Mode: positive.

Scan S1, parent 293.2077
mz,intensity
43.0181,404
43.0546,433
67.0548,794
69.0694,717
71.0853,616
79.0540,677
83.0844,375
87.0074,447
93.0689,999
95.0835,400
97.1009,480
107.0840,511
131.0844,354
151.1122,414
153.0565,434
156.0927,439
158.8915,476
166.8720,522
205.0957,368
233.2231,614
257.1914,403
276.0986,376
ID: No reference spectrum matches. Formula: undetermined. Small ions: 97.1009 C7H13+, 87.0074 C3H3O3+, 79.0540 C6H7+, 71.0853 C5H11+, 69.0694 C5H9+, 43.0546 C3H7+, 43.0181 C2H3O+.

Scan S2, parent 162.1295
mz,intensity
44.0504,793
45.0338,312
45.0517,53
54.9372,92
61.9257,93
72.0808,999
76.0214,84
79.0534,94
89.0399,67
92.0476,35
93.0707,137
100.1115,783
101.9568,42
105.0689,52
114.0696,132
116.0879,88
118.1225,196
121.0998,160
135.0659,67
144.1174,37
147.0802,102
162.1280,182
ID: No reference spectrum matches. Formula: undetermined. Small ions: 100.1115 C6H14N+, 72.0808 C4H10N+.

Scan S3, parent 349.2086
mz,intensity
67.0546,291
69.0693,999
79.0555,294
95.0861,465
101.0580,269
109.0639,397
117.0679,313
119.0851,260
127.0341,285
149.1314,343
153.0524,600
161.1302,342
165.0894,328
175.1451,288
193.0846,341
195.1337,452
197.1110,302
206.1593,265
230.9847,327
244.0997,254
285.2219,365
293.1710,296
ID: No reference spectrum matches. Formula: undetermined. Small ions: 119.0851 C9H11+, 69.0693 C5H9+, 67.0546 C5H7+.

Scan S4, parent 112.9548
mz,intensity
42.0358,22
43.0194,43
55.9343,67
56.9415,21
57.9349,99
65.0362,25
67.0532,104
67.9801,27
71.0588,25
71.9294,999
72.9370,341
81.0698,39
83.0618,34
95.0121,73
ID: Reads as inorganic or metal-containing ion. (p = 0.80).

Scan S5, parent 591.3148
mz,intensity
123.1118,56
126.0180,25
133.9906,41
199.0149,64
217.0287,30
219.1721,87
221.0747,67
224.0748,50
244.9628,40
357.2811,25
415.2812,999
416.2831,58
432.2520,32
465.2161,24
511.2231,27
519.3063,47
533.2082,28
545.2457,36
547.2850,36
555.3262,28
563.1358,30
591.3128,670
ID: C30H48NaO10+; most likely C30H48O10 as [M+Na]+. No structure assigned. (p = 0.78).
Peak formulas, by exact mass: 219.1721 C13H24NaO+; 415.2812 C24H40NaO4+; 591.3128 C30H48NaO10+ (precursor)

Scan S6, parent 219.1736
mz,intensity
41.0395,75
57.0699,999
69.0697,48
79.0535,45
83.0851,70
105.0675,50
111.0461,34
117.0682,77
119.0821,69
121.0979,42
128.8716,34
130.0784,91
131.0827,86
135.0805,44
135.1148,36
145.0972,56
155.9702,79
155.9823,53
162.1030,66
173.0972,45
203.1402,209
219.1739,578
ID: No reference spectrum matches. Formula: undetermined. Small ions: 83.0851 C6H11+, 57.0699 C4H9+.

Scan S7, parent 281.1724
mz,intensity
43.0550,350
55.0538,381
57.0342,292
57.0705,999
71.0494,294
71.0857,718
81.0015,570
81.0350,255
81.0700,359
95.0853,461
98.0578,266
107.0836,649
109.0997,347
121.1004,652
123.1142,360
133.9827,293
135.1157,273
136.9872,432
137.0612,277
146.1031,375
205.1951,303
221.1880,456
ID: Best ion formula, uncertain: C14H26NaO4+. The call may need more than this one scan. (p = 0.52).
Peak formulas, by exact mass: 43.0550 C3H7+; 55.0538 C4H7+; 57.0342 C3H5O+; 57.0705 C4H9+; 71.0494 C4H7O+; 71.0857 C5H11+; 81.0700 C6H9+; 95.0853 C7H11+; 121.1004 C9H13+; 135.1157 C10H15+

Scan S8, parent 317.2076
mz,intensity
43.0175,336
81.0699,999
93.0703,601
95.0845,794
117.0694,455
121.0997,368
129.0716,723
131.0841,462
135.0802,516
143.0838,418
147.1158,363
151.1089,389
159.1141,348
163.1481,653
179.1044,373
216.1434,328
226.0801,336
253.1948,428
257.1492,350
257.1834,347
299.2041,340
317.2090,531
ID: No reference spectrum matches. Formula: undetermined. Small ions: 163.1481 C12H19+, 135.0802 C9H11O+, 117.0694 C9H9+, 81.0699 C6H9+, 43.0175 C2H3O+.

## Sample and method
Sample origin: Homo sapiens
MS platform: 6545 Q-TOF LC/MS
Data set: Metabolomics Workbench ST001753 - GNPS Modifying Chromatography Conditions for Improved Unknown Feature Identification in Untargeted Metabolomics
